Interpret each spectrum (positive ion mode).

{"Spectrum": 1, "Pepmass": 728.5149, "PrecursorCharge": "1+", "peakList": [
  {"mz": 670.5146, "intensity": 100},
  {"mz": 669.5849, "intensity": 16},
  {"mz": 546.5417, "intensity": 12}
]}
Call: Likely formula C38H76NO8P ([M+Na]+, ion C38H76NNaO8P+). Likely class: Glycerophospholipids. This scan alone may not settle the call. Confidence 0.80. RT = 3082 s

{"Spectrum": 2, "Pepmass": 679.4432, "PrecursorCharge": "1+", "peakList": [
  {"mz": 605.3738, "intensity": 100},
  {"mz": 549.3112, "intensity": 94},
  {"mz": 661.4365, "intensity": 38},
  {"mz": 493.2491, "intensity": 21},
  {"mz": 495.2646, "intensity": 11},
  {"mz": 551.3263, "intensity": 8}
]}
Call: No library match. Candidate ion formulas, none certain: C42H64O5P+ 0.39; C32H63N4O11+ 0.13. Precursor loses H2O to 661.4365. RT = 3016 s

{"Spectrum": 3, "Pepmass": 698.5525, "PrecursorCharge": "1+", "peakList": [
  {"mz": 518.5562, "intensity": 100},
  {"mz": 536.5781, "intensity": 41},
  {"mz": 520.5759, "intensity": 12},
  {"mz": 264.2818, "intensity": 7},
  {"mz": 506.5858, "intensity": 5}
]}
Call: The ion is C40H76NO8+. This scan alone may not settle the call. Some main peaks are unassigned, so the spectrum may be mixed. RT = 3066 s

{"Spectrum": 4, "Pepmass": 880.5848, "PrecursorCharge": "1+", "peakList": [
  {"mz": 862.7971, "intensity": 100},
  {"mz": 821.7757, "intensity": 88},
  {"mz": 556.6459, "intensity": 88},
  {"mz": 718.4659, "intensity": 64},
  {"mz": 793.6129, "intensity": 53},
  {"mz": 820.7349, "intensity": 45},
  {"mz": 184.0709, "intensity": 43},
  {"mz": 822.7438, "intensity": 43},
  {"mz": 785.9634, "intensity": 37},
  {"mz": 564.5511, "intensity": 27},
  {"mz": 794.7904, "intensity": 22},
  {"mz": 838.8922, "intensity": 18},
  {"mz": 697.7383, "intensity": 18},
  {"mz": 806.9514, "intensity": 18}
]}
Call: Tentative composition C45H87NO13P+. Some main peaks are unassigned, so the spectrum may be mixed. RT = 3032 s

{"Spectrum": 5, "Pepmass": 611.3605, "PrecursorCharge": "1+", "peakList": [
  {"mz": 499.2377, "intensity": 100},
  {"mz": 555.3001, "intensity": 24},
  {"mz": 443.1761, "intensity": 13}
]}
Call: Tentative composition C40H52O3P+. Confidence 0.66. RT = 2999 s.
Chance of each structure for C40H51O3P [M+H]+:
- CC(C)(C)c1ccc(OP(Oc2ccc(-c3ccccc3)cc2)Oc2ccc(C(C)(C)C)cc2C(C)(C)C)c(C(C)(C)C)c1 (in silico) 0.10
- none of these 0.90
Peak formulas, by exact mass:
- 443.1761 C28H28O3P+
- 499.2377 C32H36O3P+
- 555.3001 C36H44O3P+

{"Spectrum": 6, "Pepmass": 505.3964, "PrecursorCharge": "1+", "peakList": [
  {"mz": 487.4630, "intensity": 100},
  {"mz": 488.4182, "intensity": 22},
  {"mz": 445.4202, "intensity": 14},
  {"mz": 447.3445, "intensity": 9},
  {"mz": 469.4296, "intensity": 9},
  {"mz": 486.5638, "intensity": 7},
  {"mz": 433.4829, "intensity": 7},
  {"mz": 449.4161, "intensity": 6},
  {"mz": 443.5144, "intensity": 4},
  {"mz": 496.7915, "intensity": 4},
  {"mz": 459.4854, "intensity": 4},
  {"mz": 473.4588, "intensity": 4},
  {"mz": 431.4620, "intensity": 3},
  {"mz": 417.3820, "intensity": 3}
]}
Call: Tentative composition C30H53N2O4+. This scan alone may not settle the call. RT = 3096 s

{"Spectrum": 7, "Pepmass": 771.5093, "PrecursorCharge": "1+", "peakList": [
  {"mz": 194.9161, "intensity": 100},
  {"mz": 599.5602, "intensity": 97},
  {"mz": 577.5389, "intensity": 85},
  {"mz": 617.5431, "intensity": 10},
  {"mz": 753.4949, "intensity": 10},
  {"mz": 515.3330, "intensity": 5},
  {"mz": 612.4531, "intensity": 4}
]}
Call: Tentative composition C40H77NaO10P+. Another ion of the same compound would help confirm this. RT = 3004 s

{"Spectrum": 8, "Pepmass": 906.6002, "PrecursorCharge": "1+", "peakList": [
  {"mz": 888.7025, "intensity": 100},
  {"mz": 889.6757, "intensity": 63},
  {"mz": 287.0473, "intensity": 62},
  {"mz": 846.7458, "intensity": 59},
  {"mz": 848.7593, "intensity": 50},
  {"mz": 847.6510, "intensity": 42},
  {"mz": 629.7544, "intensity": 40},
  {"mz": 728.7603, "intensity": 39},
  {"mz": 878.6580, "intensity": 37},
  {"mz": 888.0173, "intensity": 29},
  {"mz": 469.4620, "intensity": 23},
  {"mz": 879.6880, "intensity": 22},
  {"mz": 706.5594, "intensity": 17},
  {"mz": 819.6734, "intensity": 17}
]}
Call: Tentative composition C47H89NO13P+. Some main peaks are unassigned, so the spectrum may be mixed. RT = 3094 s

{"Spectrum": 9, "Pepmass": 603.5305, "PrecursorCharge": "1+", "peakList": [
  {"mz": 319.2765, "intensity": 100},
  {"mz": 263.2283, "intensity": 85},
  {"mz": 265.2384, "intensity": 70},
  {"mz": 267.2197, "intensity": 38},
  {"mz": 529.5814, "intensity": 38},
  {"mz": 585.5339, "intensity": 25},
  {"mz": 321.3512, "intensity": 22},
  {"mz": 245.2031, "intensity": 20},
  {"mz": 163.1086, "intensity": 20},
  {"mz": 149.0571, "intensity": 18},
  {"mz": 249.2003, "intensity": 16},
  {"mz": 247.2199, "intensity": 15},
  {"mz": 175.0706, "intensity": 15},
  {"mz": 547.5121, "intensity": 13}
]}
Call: Tentative composition C39H71O4+. RT = 3030 s

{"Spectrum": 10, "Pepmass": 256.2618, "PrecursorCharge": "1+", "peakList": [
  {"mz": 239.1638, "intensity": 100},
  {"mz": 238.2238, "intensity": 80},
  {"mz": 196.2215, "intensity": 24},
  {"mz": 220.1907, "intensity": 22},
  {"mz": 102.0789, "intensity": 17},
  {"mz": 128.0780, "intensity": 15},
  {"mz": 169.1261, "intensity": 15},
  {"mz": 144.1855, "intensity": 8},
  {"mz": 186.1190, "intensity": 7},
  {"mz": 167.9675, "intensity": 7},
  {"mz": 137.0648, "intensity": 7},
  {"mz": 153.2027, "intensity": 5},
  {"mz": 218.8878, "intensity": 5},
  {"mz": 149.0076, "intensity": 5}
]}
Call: Tentative composition C16H34NO+. Some main peaks are unassigned, so the spectrum may be mixed. RT = 3061 s

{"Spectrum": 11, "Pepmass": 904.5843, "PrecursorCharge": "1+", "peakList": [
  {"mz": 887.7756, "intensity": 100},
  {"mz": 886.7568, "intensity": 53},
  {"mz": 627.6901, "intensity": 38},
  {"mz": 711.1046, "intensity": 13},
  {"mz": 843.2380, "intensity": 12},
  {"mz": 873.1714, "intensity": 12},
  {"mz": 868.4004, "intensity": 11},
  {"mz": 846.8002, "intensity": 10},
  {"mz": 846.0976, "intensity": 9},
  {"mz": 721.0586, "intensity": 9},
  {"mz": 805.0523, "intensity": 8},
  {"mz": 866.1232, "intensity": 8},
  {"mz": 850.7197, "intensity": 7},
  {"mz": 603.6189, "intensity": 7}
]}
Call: Tentative composition C47H87NO13P+. Some main peaks are unassigned, so the spectrum may be mixed. RT = 3008 s

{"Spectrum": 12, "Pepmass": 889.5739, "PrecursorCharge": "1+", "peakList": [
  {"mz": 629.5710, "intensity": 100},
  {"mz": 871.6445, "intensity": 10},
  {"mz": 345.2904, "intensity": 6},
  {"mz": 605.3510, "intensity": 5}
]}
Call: Likely formula C47H85O13P ([M+H]+, ion C47H86O13P+). Likely class: Glycerophospholipids. This scan alone may not settle the call. Confidence 0.85. RT = 3096 s.
Peak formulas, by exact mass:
- 629.5710 C38H77O6+

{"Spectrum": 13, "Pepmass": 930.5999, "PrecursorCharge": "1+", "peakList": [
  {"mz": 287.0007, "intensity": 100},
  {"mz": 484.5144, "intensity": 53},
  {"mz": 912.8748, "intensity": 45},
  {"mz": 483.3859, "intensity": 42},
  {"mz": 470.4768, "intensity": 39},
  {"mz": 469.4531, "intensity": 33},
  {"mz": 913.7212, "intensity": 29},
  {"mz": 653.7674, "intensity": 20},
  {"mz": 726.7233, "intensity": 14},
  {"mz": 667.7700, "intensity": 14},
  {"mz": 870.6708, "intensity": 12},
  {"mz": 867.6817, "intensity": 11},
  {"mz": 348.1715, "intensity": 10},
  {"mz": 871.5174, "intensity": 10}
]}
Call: Tentative composition C49H89NO13P+. RT = 3055 s

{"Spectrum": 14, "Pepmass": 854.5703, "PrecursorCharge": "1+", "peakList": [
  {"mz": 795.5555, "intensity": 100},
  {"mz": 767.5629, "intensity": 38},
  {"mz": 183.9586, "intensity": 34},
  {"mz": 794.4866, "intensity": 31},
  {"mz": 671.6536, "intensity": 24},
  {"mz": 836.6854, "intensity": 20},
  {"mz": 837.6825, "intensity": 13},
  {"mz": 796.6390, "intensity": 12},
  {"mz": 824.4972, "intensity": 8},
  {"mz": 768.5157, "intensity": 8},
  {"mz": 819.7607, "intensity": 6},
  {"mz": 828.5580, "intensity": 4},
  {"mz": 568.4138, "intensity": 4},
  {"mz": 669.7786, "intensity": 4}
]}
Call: Tentative composition C43H85NO13P+. Another ion of the same compound would help confirm this. RT = 2994 s

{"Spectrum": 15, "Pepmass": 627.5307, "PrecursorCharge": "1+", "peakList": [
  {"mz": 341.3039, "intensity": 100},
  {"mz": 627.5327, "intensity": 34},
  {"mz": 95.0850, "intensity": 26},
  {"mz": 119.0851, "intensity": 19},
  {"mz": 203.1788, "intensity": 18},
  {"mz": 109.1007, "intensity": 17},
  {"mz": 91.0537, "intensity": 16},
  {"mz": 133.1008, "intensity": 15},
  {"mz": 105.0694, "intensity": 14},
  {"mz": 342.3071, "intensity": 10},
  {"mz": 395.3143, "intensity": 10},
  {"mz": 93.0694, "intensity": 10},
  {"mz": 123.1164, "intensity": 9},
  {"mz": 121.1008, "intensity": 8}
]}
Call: Tentative composition C41H71O4+. RT = 3005 s.
Peak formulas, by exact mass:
- 91.0537 C7H7+
- 93.0694 C7H9+
- 95.0850 C7H11+
- 105.0694 C8H9+
- 109.1007 C8H13+
- 119.0851 C9H11+
- 121.1008 C9H13+
- 123.1164 C9H15+
- 133.1008 C10H13+
- 203.1788 C15H23+
- 341.3039 C21H41O3+
- 395.3143 C24H43O4+
- 627.5327 precursor

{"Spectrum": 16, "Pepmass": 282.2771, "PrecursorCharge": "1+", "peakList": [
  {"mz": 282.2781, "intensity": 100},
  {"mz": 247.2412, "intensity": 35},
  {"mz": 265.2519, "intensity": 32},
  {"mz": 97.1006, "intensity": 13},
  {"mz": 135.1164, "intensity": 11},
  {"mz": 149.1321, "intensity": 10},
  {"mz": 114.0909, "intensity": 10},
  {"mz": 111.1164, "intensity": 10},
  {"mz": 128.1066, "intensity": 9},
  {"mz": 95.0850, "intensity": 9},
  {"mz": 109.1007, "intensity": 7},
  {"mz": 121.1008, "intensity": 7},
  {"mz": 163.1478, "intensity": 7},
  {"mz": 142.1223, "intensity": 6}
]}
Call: A weak lead: FA 18:1 amide, C18H35NO, [M+H]+. Confidence 0.61. RT = 3015 s.
Peak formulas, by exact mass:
- 95.0850 C7H11+
- 97.1006 C7H13+
- 109.1007 C8H13+
- 111.1164 C8H15+
- 114.0909 C6H12NO+
- 121.1008 C9H13+
- 128.1066 C7H14NO+
- 135.1164 C10H15+
- 142.1223 C8H16NO+
- 149.1321 C11H17+
- 247.2412 C18H31+
- 265.2519 C18H33O+
- 282.2781 precursor

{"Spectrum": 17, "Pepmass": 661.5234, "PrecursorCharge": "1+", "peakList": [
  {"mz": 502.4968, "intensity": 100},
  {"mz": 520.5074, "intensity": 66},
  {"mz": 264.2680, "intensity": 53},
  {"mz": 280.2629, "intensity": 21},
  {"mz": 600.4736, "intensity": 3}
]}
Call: Probably PE-Cer 34:1;O2, C36H73N2O6P, as [M+H]+. Confidence 0.83. RT = 3086 s.
Peak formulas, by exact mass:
- 264.2680 C18H34N+
- 280.2629 C18H34NO+
- 502.4968 C34H64NO+
- 520.5074 C34H66NO2+

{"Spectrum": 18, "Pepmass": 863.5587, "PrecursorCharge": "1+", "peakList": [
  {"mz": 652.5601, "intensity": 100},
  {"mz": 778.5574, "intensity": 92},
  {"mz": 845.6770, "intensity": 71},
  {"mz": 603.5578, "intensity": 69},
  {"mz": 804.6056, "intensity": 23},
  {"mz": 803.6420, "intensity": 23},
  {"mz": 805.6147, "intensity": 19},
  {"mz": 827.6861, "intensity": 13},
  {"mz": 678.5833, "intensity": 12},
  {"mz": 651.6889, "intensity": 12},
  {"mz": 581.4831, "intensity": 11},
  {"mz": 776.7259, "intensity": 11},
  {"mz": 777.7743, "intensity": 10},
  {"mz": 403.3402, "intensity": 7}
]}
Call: The ion is C45H84O13P+. Another ion of the same compound would help confirm this. RT = 2996 s

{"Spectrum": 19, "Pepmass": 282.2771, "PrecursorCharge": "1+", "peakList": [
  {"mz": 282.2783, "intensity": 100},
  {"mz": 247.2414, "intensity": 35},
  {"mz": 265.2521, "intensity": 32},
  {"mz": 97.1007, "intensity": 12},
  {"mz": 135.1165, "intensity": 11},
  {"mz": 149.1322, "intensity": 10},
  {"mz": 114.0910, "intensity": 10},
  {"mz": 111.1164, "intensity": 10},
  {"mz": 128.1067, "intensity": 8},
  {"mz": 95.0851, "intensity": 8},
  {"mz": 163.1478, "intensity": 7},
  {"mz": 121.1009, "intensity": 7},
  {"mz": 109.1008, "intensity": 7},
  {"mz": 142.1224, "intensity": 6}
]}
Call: A weak lead: FA 18:1 amide, C18H35NO, [M+H]+. Confidence 0.61. RT = 3077 s.
Peak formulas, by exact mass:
- 95.0851 C7H11+
- 97.1007 C7H13+
- 109.1008 C8H13+
- 111.1164 C8H15+
- 114.0910 C6H12NO+
- 121.1009 C9H13+
- 128.1067 C7H14NO+
- 135.1165 C10H15+
- 142.1224 C8H16NO+
- 149.1322 C11H17+
- 247.2414 C18H31+
- 265.2521 C18H33O+
- 282.2783 precursor

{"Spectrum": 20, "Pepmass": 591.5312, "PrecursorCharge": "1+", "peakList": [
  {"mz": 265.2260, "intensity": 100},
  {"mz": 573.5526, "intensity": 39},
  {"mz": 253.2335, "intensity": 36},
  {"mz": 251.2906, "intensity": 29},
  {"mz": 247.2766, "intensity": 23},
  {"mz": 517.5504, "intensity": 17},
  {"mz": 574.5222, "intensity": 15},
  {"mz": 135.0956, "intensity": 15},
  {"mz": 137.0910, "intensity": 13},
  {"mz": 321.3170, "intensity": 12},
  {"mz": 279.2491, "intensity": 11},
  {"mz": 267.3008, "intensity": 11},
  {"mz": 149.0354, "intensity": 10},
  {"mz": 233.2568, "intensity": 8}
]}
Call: Tentative composition C38H71O4+. RT = 3075 s

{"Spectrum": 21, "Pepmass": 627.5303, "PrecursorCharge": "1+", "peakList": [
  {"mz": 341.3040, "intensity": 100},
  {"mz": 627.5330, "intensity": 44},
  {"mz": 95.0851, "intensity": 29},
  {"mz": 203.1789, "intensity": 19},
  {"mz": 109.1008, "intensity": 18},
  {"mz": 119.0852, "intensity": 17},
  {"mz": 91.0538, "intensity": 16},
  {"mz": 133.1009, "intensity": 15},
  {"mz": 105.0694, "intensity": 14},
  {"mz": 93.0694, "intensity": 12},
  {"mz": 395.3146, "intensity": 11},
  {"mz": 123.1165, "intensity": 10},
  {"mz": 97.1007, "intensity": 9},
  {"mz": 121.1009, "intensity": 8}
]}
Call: Tentative composition C41H71O4+. RT = 3062 s.
Peak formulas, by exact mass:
- 91.0538 C7H7+
- 93.0694 C7H9+
- 95.0851 C7H11+
- 97.1007 C7H13+
- 105.0694 C8H9+
- 109.1008 C8H13+
- 119.0852 C9H11+
- 121.1009 C9H13+
- 123.1165 C9H15+
- 133.1009 C10H13+
- 203.1789 C15H23+
- 341.3040 C21H41O3+
- 395.3146 C24H43O4+
- 627.5330 precursor

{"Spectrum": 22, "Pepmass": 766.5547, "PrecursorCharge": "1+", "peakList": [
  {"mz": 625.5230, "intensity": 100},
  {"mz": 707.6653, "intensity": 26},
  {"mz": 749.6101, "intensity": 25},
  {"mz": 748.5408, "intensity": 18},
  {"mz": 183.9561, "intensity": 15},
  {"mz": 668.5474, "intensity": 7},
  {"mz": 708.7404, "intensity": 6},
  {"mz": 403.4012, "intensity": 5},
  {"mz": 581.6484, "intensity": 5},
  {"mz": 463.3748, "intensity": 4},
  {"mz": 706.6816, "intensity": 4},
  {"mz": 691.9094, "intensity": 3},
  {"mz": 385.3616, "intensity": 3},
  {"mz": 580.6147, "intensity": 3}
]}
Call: Tentative composition C40H81NO10P+. RT = 2993 s

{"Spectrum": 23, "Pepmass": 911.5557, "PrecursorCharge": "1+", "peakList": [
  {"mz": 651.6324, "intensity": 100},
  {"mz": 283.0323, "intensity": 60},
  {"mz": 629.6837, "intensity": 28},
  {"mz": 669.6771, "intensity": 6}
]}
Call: Tentative composition C47H85NaO13P+. This scan alone may not settle the call. RT = 3100 s

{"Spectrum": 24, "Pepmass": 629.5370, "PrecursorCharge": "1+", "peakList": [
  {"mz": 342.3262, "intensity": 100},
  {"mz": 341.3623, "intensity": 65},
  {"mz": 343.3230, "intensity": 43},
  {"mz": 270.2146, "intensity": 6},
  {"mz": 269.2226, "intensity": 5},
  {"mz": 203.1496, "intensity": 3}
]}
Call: Tentative composition C41H71O4+. What was isolated is the M+2 isotope of that ion. RT = 3018 s

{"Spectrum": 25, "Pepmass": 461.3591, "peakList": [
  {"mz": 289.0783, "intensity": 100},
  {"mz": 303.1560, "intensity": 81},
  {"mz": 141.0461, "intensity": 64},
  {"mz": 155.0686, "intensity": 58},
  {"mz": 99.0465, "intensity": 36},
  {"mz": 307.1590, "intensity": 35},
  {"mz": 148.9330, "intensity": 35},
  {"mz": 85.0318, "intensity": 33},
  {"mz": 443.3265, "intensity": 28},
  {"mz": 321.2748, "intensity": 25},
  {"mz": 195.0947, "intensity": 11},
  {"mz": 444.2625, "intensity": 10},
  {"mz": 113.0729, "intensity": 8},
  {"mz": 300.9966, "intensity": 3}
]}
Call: Tentative composition C29H49O4+. This scan alone may not settle the call. Some main peaks are unassigned, so the spectrum may be mixed. RT = 3059 s

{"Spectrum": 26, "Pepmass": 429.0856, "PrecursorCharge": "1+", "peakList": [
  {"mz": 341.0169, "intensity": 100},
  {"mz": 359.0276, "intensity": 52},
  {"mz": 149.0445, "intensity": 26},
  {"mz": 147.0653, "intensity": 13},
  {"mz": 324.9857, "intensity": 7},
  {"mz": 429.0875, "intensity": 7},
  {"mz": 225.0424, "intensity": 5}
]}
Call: Likely siloxane background ion. Confidence 0.95. RT = 3034 s

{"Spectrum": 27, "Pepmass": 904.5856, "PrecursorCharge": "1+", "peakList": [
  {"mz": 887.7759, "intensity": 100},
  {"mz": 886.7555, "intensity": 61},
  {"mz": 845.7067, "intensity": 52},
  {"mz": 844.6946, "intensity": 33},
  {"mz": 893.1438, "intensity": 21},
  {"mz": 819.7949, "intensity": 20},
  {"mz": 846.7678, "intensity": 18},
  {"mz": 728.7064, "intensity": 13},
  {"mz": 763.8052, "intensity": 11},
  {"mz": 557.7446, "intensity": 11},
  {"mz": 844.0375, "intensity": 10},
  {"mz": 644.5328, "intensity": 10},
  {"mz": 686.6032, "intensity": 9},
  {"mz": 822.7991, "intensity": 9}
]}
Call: Tentative composition C47H87NO13P+. Some main peaks are unassigned, so the spectrum may be mixed. RT = 3074 s

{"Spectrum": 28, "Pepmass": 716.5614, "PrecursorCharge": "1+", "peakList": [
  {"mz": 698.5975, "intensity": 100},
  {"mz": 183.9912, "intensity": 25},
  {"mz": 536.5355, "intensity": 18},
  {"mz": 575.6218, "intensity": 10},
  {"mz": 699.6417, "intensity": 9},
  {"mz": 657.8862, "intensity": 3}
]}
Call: Tentative composition C40H78NO9+. Another ion of the same compound would help confirm this. Some main peaks are unassigned, so the spectrum may be mixed. RT = 3064 s

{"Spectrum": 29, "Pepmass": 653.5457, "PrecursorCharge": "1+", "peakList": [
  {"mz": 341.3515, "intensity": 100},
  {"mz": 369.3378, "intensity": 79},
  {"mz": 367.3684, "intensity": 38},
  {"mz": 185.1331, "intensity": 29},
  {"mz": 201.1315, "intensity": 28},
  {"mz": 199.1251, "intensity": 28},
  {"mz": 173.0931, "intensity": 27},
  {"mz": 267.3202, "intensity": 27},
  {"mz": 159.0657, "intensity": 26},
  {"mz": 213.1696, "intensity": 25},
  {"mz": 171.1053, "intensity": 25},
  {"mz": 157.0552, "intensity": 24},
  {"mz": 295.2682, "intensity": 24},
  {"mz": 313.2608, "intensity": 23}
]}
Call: The ion is C43H73O4+. This scan alone may not settle the call. Some main peaks are unassigned, so the spectrum may be mixed. RT = 3039 s

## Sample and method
Sample origin: Homo sapiens
Acquired on: LTQ Orbitrap Velos
Study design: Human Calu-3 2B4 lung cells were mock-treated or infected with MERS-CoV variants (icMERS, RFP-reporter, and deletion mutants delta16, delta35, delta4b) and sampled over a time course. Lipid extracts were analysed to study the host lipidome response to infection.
Sample: material: Calu-3 2B4 cells; treatment: MERS-CoV delta16 mutant infection; time: 24 hours; method: lipidomics, positive mode
Dataset: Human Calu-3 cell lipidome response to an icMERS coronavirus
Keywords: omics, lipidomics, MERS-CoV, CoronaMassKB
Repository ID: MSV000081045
